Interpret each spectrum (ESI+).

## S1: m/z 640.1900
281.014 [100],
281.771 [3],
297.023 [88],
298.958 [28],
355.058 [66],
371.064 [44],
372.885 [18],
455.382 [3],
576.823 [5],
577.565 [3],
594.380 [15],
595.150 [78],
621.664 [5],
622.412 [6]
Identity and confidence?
Reads as siloxane background ion. This scan alone may not settle the call. RT = 42.2 min

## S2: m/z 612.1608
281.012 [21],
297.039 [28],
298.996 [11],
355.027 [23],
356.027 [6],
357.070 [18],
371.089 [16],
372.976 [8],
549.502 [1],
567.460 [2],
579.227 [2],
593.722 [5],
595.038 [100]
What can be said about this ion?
Reads as siloxane background ion. This scan alone may not settle the call. RT = 42.3 min

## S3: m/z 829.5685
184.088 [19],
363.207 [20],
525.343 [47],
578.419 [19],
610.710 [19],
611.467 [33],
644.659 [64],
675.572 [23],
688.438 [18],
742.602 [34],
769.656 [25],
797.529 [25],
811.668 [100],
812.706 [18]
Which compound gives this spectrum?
Ion formula probably C44H82N2O10P+. RT = 42.3 min

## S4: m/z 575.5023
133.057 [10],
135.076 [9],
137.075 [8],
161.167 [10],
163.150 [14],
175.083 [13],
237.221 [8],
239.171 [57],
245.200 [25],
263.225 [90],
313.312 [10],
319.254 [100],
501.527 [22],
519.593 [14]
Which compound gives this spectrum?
The ion is C37H67O4+. This scan alone may not settle the call. RT = 42.3 min

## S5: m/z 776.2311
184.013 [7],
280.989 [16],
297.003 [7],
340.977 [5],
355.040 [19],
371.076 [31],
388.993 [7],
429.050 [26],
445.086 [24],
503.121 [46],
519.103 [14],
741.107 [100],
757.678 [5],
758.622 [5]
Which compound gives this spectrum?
Reads as siloxane background ion. This scan alone may not settle the call. RT = 42.4 min

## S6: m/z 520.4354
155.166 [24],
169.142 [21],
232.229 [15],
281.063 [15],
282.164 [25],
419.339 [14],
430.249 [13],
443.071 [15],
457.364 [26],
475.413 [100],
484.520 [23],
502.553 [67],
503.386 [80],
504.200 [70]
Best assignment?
Ion formula probably C32H58NO4+. Some main peaks are unassigned, so the spectrum may be mixed. RT = 42.6 min

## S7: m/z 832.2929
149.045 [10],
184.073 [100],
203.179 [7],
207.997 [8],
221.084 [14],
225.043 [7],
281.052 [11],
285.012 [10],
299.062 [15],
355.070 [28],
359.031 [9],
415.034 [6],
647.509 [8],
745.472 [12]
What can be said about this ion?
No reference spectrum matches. Formula: undetermined. RT = 42.6 min

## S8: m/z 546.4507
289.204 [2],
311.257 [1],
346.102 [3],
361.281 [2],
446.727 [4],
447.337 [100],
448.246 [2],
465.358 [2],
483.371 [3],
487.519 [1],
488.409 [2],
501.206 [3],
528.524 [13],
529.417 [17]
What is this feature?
Ion formula probably C34H60NO4+. This scan alone may not settle the call. RT = 42.7 min

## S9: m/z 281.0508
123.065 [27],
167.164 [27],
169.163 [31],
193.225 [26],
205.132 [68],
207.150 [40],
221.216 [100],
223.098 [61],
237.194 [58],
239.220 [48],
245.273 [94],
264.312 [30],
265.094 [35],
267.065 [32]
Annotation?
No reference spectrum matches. Formula: undetermined. RT = 42.8 min

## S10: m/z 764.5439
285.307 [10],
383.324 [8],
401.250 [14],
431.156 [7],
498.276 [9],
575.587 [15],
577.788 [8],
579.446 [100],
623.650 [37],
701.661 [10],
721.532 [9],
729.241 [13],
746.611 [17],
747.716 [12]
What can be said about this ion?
Ion formula probably C40H79NO10P+. RT = 42.8 min

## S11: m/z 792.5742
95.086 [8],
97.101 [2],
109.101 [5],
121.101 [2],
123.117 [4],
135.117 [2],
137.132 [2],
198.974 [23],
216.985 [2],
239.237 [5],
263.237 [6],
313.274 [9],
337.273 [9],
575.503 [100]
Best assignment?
Ion formula probably C42H83NO10P+. RT = 42.8 min.
Fragment ions: m/z 95.086 C7H11+; m/z 109.101 C8H13+; m/z 123.117 C9H15+; m/z 239.237 C16H31O+; m/z 263.237 C18H31O+; m/z 313.274 C19H37O3+; m/z 337.273 C21H37O3+; m/z 575.503 C37H67O4+

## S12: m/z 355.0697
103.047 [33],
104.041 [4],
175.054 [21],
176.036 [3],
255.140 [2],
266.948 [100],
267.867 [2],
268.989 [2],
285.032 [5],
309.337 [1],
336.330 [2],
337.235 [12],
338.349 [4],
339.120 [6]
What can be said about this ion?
Reads as siloxane background ion. This scan alone may not settle the call. RT = 42.8 min

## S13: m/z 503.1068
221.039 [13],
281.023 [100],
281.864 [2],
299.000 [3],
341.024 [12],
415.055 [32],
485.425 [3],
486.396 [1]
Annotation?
Reads as siloxane background ion. This scan alone may not settle the call. RT = 42.8 min

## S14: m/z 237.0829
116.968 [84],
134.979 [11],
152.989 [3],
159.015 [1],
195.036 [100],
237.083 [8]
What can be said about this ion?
Probably not a sample metabolite as such: calcium adduct ion, CaC8H21O3S+. RT = 42.8 min

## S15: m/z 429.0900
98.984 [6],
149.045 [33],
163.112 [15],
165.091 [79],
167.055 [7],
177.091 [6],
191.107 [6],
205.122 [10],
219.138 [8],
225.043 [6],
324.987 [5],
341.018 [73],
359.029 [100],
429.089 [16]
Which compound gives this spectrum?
Reads as siloxane background ion. RT = 42.9 min

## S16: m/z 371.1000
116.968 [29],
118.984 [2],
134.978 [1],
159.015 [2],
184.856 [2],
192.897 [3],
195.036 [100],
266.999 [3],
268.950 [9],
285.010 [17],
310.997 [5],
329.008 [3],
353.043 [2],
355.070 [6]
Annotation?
Reads as siloxane background ion. This scan alone may not settle the call. RT = 42.9 min

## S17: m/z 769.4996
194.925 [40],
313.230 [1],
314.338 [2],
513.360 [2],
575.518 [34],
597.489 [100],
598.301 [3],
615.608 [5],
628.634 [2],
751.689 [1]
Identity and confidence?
Ion formula probably C40H75NaO10P+. RT = 43.0 min.
Fragment ions: m/z 597.489 C39H65O4+ (CH10NaO6P lost)

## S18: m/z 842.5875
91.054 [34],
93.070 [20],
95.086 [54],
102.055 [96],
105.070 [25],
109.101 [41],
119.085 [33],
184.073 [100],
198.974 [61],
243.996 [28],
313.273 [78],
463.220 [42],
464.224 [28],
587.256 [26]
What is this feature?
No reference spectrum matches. Formula: undetermined. By mass alone: 119.085 C9H11+, 109.101 C8H13+, 105.070 C8H9+, 102.055 C4H8NO2+, 95.086 C7H11+, 93.070 C7H9+, 91.054 C7H7+. RT = 43.0 min

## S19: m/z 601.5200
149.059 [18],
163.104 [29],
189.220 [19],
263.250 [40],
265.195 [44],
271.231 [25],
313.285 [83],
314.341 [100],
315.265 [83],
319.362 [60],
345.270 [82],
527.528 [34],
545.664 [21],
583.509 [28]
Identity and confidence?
Ion formula probably C39H69O4+. This scan alone may not settle the call. Some main peaks are unassigned, so the spectrum may be mixed. RT = 43.1 min

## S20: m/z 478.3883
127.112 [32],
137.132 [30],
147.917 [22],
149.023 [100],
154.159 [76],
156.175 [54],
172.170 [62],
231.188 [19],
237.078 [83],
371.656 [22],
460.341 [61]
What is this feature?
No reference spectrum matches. Formula: undetermined. By mass alone: 172.170 C10H22NO+, 156.175 C10H22N+, 154.159 C10H20N+, 137.132 C10H17+, 127.112 C8H15O+. RT = 43.1 min

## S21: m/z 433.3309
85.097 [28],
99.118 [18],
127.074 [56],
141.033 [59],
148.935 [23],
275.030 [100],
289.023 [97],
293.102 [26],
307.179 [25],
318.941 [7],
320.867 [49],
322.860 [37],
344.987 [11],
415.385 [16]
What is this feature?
Ion formula probably C27H45O4+. This scan alone may not settle the call. Some main peaks are unassigned, so the spectrum may be mixed. RT = 43.3 min

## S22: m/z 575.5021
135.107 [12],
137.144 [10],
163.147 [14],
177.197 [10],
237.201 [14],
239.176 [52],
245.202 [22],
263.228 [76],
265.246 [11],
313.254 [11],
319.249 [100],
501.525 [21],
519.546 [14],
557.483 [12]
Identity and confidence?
The ion is C37H67O4+. This scan alone may not settle the call. RT = 43.4 min

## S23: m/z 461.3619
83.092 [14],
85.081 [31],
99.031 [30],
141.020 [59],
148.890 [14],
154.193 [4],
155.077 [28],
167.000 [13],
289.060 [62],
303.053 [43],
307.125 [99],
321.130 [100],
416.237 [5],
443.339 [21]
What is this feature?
The ion is C29H49O4+. This scan alone may not settle the call. Some main peaks are unassigned, so the spectrum may be mixed. RT = 43.6 min

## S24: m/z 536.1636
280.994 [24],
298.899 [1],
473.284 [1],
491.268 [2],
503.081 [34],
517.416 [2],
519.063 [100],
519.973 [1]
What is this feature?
Reads as siloxane background ion. This scan alone may not settle the call. RT = 43.7 min

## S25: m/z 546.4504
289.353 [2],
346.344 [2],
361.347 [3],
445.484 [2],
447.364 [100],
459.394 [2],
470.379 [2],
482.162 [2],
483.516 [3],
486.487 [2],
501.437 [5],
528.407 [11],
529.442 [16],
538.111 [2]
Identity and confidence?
Ion formula probably C34H60NO4+. This scan alone may not settle the call. RT = 43.7 min.
Fragment ions: m/z 447.364 C32H47O+ (C2H13NO3 lost)

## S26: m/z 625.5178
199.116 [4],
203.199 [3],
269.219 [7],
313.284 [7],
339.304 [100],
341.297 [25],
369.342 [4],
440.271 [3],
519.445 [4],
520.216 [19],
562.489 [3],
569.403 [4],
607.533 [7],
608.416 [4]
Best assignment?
Ion C41H69O4+, likely [M+H-H2O]+ of C41H70O5; structure open. This scan alone may not settle the call. RT = 43.8 min.
Fragment ions: m/z 339.304 C25H39+

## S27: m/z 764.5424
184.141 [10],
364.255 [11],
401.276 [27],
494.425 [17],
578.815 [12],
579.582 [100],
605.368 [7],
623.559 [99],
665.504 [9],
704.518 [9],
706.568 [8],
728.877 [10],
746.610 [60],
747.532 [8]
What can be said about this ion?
The ion is C40H79NO10P+. This scan alone may not settle the call. RT = 43.9 min

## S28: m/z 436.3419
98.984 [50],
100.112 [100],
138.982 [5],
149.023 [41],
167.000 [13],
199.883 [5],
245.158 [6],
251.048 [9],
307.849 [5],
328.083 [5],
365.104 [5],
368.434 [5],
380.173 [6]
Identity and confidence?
Ion formula probably C26H46NO4+. This ion alone may not settle the call. RT = 43.9 min.
Fragment ions: m/z 149.023 C8H5O3+

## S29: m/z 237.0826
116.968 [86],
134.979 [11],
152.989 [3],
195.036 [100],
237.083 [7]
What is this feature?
Probably not a sample metabolite as such: calcium adduct ion, CaC8H21O3S+. RT = 44.0 min

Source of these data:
Organism: Mus musculus
MS platform: LTQ Orbitrap Velos
Material: lung
Time: 1 days
Method: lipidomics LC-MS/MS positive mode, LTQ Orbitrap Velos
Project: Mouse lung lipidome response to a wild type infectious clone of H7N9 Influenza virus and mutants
Keywords: omics, lipidomics, H7N9
Accession: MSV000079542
